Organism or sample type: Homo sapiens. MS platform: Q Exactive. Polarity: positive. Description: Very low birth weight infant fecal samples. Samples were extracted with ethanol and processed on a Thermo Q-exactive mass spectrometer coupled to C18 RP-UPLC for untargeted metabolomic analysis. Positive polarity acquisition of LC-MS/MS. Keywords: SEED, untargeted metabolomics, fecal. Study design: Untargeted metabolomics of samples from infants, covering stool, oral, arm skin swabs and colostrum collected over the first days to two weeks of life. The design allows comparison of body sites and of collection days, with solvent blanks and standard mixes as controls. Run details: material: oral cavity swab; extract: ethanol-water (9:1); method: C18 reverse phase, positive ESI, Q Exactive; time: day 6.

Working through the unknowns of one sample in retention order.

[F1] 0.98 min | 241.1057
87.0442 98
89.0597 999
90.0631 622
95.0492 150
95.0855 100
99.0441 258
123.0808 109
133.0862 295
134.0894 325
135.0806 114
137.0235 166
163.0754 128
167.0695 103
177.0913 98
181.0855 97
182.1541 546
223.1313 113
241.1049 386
Best ion formula, uncertain: C12H17O5+. This spectrum alone may not be enough to confirm it.
Fragment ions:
- 87.0442: C4H7O2+ (loss of C8H10O3)
- 89.0597: C4H9O2+ (loss of C8H8O3)
- 95.0492: C6H7O+ (loss of C6H10O4)
- 95.0855: C7H11+ (loss of C5H6O5)
- 99.0441: C5H7O2+ (loss of C7H10O3)
- 133.0862: C6H13O3+ (loss of C6H4O2)
- 135.0806: C9H11O+ (loss of C3H6O4)
- 137.0235: C7H5O3+ (loss of C5H12O2)
- 163.0754: C10H11O2+ (loss of C2H6O3)
- 167.0695: C9H11O3+ (loss of C3H6O2)
- 177.0913: C11H13O2+ (loss of CH2O2 + H2O)
- 181.0855: C10H13O3+ (loss of C2H4O2)
- 241.1049: C12H17O5+ precursor

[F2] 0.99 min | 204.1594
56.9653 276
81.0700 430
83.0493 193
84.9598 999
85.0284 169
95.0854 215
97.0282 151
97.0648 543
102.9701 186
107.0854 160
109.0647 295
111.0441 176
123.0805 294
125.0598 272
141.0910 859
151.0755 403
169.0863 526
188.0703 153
Likely formula C10H18O3 ([M+NH4]+, ion C10H22NO3+).
Fragment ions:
- 81.0700: C6H9+ (loss of C4H13NO3)
- 83.0493: C5H7O+ (loss of C5H15NO2)
- 85.0284: C4H5O2+ (loss of C6H17NO)
- 95.0854: C7H11+ (loss of C3H11NO3)
- 97.0282: C5H5O2+ (loss of C5H17NO)
- 97.0648: C6H9O+ (loss of C4H13NO2)
- 107.0854: C8H11+ (loss of C2H11NO3)
- 109.0647: C7H9O+ (loss of C3H13NO2)
- 111.0441: C6H7O2+ (loss of C4H15NO)
- 141.0910: C8H13O2+ (loss of C2H9NO)

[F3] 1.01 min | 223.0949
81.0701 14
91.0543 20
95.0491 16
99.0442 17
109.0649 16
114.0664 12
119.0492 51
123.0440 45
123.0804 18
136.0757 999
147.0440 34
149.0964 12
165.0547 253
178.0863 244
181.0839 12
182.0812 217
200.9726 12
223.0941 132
Best ion formula, uncertain: C10H16NaO4+. This spectrum alone may not be enough to confirm it. Much of the strong signal is not assigned to this ion.
